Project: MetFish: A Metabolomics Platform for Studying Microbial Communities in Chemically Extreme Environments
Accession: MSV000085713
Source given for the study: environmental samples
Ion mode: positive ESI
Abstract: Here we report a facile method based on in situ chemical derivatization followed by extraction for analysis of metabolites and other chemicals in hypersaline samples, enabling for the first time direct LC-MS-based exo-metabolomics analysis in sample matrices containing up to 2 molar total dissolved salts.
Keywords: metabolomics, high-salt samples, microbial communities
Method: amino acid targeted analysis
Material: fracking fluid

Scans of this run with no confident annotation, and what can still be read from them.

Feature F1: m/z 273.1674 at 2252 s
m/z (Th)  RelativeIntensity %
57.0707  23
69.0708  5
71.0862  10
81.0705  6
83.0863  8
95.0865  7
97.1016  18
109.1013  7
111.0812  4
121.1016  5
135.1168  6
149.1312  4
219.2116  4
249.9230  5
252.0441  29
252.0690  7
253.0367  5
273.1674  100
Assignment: Fragments with one fitting formula: 121.1016 C9H13+, 109.1013 C8H13+, 97.1016 C7H13+, 95.0865 C7H11+, 83.0863 C6H11+, 81.0705 C6H9+, 71.0862 C5H11+, 69.0708 C5H9+, 57.0707 C4H9+. No confident formula. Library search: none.

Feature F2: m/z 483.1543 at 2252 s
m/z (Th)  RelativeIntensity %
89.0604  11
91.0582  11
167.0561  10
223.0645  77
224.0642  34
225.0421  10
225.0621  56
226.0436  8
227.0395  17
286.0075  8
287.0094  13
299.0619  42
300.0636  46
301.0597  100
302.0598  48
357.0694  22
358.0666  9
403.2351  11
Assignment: Fragments with one fitting formula: 89.0604 C4H9O2+. No confident formula. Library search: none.

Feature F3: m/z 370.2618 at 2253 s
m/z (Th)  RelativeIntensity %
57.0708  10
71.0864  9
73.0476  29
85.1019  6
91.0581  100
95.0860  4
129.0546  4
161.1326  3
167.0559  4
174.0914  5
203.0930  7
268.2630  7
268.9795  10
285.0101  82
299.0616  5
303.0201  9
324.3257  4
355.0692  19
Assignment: Fragments with one fitting formula: 85.1019 C6H13+, 71.0864 C5H11+, 57.0708 C4H9+. No confident formula. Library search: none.

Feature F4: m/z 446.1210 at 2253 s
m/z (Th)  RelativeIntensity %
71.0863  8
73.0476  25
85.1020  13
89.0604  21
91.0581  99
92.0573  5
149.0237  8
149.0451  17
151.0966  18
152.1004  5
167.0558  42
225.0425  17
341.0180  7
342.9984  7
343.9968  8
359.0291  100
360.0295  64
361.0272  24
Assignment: Reads as siloxane background ion.

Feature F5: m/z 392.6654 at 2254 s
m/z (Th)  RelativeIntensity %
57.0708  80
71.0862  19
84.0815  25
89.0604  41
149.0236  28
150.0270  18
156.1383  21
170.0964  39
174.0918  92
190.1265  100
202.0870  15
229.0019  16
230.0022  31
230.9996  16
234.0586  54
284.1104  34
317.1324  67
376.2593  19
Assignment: Fragments with one fitting formula: 89.0604 C4H9O2+, 84.0815 C5H10N+, 71.0862 C5H11+, 57.0708 C4H9+. Often a marker: 89.0604 (polyethylene glycol unit), 84.0815 (lysine or pipecolate immonium); isomers are possible. No confident formula. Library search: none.

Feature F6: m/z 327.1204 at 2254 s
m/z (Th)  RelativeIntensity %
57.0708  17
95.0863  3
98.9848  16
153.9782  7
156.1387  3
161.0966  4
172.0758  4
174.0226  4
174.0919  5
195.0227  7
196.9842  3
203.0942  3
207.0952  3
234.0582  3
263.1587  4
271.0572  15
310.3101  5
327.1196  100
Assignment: Fragments with one fitting formula: 95.0863 C7H11+, 57.0708 C4H9+. No confident formula. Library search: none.

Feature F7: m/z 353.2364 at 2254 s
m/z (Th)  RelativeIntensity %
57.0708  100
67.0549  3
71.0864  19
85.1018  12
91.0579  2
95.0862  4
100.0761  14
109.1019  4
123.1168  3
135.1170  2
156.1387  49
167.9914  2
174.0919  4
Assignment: Fragments with one fitting formula: 100.0761 C5H10NO+, 85.1018 C6H13+, 71.0864 C5H11+, 57.0708 C4H9+. Ranked ion formulas (unconfirmed): C18H33N4OS+ (96% of fragment height). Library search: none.

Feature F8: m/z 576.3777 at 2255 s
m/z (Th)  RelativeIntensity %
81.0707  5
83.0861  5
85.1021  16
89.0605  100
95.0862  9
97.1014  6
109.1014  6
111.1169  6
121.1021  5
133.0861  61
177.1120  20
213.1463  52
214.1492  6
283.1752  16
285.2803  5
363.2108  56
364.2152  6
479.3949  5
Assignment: Fragments with one fitting formula: 121.1021 C9H13+, 111.1169 C8H15+, 109.1014 C8H13+, 97.1014 C7H13+, 95.0862 C7H11+, 89.0605 C4H9O2+, 85.1021 C6H13+, 83.0861 C6H11+, 81.0707 C6H9+. Often a marker: 89.0605 (polyethylene glycol unit); isomers are possible. No confident formula. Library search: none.

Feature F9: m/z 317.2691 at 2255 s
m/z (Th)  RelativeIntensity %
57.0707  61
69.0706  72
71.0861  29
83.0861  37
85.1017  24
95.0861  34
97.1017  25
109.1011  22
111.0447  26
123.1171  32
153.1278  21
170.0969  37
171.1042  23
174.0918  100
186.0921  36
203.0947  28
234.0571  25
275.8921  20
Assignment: Likely formula C18H36O4 ([M+H]+, ion C18H37O4+).
Peaks: m/z 57.0707 C4H9+; m/z 69.0706 C5H9+; m/z 71.0861 C5H11+; m/z 83.0861 C6H11+; m/z 85.1017 C6H13+; m/z 95.0861 C7H11+; m/z 97.1017 C7H13+; m/z 109.1011 C8H13+; m/z 111.0447 C6H7O2+; m/z 123.1171 C9H15+; m/z 153.1278 C10H17O+

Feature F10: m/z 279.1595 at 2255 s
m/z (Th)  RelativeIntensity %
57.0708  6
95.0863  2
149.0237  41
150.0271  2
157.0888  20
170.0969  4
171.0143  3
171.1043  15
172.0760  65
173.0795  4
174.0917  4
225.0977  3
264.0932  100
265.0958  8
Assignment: Likely formula C16H22O4 ([M+H]+, ion C16H23O4+).

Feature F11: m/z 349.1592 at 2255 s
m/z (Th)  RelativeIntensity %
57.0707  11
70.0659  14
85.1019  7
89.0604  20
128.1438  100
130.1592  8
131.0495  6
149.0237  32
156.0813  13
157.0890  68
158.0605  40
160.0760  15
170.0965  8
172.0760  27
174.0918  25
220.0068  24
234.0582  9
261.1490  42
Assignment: Fragments with one fitting formula: 156.0813 C11H10N+, 130.1592 C8H20N+, 128.1438 C8H18N+, 89.0604 C4H9O2+, 85.1019 C6H13+, 70.0659 C4H8N+, 57.0707 C4H9+. Often a marker: 89.0604 (polyethylene glycol unit); isomers are possible. Ranked ion formulas (unconfirmed): C18H25N2O3S+ (91% of fragment height). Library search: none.

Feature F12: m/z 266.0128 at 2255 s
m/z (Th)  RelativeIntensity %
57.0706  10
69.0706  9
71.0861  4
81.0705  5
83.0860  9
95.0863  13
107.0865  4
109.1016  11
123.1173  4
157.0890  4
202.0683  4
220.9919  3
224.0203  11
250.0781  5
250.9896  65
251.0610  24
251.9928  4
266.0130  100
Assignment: Fragments with one fitting formula: 57.0706 C4H9+. No confident formula. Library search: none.

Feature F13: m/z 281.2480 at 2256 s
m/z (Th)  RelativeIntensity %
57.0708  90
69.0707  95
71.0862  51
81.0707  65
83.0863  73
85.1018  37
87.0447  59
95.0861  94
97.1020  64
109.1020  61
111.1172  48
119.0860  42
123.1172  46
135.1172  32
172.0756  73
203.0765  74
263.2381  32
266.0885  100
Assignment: The ion is C18H33O2+.
Peaks: m/z 57.0708 C4H9+; m/z 69.0707 C5H9+; m/z 71.0862 C5H11+; m/z 81.0707 C6H9+; m/z 83.0863 C6H11+; m/z 85.1018 C6H13+; m/z 87.0447 C4H7O2+; m/z 95.0861 C7H11+; m/z 97.1020 C7H13+; m/z 109.1020 C8H13+; m/z 111.1172 C8H15+; m/z 119.0860 C9H11+; m/z 123.1172 C9H15+; m/z 135.1172 C10H15+; m/z 263.2381 C18H31O+ (loss of H2O)

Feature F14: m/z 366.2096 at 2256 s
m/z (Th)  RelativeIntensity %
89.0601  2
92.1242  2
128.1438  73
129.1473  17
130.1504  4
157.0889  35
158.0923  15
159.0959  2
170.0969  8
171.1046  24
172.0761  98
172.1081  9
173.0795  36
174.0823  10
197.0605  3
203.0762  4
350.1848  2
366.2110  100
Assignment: Fragments with one fitting formula: 128.1438 C8H18N+. No confident formula. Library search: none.

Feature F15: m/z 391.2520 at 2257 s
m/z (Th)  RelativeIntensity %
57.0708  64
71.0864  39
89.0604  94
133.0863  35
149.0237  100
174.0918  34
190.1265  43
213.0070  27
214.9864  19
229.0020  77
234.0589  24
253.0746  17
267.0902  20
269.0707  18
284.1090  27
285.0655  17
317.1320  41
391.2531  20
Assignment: Fragments with one fitting formula: 133.0863 C6H13O3+, 89.0604 C4H9O2+, 71.0864 C5H11+, 57.0708 C4H9+. Often a marker: 133.0863 (polyethylene glycol unit), 89.0604 (polyethylene glycol unit); isomers are possible. No confident formula. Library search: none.

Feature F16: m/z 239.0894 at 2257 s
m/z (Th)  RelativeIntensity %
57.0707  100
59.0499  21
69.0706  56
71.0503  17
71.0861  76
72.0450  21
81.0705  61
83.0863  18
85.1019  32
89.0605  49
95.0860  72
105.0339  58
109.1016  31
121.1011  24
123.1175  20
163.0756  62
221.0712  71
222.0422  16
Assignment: Fragments with one fitting formula: 109.1016 C8H13+, 95.0860 C7H11+, 89.0605 C4H9O2+, 85.1019 C6H13+, 83.0863 C6H11+, 81.0705 C6H9+, 72.0450 C3H6NO+, 71.0861 C5H11+, 69.0706 C5H9+, 59.0499 C3H7O+, 57.0707 C4H9+. Often a marker: 89.0605 (polyethylene glycol unit); isomers are possible. No confident formula. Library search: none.

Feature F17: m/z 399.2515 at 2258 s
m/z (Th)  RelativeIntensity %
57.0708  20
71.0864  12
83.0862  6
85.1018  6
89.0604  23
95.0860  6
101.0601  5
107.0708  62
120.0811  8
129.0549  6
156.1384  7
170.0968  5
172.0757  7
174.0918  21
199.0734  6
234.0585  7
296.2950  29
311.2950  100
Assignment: Fragments with one fitting formula: 120.0811 C8H10N+, 107.0708 C4H11O3+, 101.0601 C5H9O2+, 95.0860 C7H11+, 89.0604 C4H9O2+, 85.1018 C6H13+, 83.0862 C6H11+, 71.0864 C5H11+, 57.0708 C4H9+. Often a marker: 89.0604 (polyethylene glycol unit); isomers are possible. No confident formula. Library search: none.

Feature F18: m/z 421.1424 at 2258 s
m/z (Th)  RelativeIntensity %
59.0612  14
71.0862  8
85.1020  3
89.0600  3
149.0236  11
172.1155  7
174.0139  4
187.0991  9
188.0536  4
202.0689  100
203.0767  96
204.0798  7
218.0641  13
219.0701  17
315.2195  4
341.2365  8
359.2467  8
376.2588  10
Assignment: Losses from the precursor: C8H13NO5 to 218.0641. Fragments with one fitting formula: 71.0862 C5H11+, 59.0612 C2H7N2+. Ranked ion formulas (unconfirmed): C20H25N2O6S+ (76% of fragment height). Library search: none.

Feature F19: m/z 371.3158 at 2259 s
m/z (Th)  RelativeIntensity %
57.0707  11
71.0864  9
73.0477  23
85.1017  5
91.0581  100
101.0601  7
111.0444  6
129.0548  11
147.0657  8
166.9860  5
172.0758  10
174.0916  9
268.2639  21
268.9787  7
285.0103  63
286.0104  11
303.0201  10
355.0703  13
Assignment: The ion is C22H43O4+. Some main peaks are unassigned, so the spectrum may be mixed.

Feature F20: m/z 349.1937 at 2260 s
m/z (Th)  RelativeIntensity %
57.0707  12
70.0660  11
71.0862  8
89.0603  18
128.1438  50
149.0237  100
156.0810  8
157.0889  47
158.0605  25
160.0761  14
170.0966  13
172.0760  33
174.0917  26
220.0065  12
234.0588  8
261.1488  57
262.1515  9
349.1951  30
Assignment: Fragments with one fitting formula: 156.0810 C11H10N+, 128.1438 C8H18N+, 89.0603 C4H9O2+, 71.0862 C5H11+, 70.0660 C4H8N+, 57.0707 C4H9+. Often a marker: 89.0603 (polyethylene glycol unit); isomers are possible. No confident formula. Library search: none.

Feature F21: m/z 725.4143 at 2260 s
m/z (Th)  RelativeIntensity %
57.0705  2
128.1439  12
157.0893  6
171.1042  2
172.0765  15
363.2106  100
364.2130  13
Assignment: Best ion formula, uncertain: C40H61N4O4S2+.
Peaks: m/z 128.1439 C8H18N+; m/z 172.0765 C11H10NO+; m/z 363.2106 C20H31N2O2S+

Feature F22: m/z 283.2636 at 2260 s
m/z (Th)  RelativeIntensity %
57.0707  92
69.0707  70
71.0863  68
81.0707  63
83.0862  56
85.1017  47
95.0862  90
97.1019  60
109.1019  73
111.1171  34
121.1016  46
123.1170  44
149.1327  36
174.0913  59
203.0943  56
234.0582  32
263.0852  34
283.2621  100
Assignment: Fragments with one fitting formula: 123.1170 C9H15+, 111.1171 C8H15+, 109.1019 C8H13+, 97.1019 C7H13+, 95.0862 C7H11+, 85.1017 C6H13+, 83.0862 C6H11+, 81.0707 C6H9+, 71.0863 C5H11+, 69.0707 C5H9+, 57.0707 C4H9+. No confident formula. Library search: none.

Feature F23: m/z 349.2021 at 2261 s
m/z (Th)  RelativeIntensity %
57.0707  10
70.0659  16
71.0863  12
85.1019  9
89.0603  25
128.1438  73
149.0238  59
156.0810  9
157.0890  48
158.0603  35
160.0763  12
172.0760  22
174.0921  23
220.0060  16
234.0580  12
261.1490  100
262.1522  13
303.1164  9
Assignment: Fragments with one fitting formula: 156.0810 C11H10N+, 128.1438 C8H18N+, 89.0603 C4H9O2+, 85.1019 C6H13+, 71.0863 C5H11+, 70.0659 C4H8N+, 57.0707 C4H9+. Often a marker: 89.0603 (polyethylene glycol unit), 70.0659 (proline immonium); isomers are possible. No confident formula. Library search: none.

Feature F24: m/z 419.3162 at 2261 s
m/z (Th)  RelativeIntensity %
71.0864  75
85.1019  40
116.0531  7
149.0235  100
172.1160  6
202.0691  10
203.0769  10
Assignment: Likely formula C26H42O4 ([M+H]+, ion C26H43O4+). Likely class: Benzene and substituted derivatives.
Ranked candidates for C26H42O4 [M+H]+: 0.30 Diisononyl phthalate, CC(C)CCCCCCOC(=O)c1ccccc1C(=O)OCCCCCCC(C)C; 0.05 Bis(3,5,5-trimethylhexyl) phthalate, CC(CCOC(=O)c1ccccc1C(=O)OCCC(C)CC(C)(C)C)CC(C)(C)C; 0.03 bis(2,4-dimethylheptyl) benzene-1,2-dicarboxylate, CCCC(C)CC(C)COC(=O)c1ccccc1C(=O)OCC(C)CC(C)CCC; 0.62 something else
Peaks: m/z 71.0864 C5H11+; m/z 85.1019 C6H13+; m/z 149.0235 C8H5O3+

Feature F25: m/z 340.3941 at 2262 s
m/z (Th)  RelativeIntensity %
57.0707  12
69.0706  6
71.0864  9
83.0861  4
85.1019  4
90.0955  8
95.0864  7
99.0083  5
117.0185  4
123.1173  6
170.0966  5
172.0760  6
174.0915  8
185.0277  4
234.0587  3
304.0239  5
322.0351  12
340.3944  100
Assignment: Best ion formula, uncertain: C23H50N+.
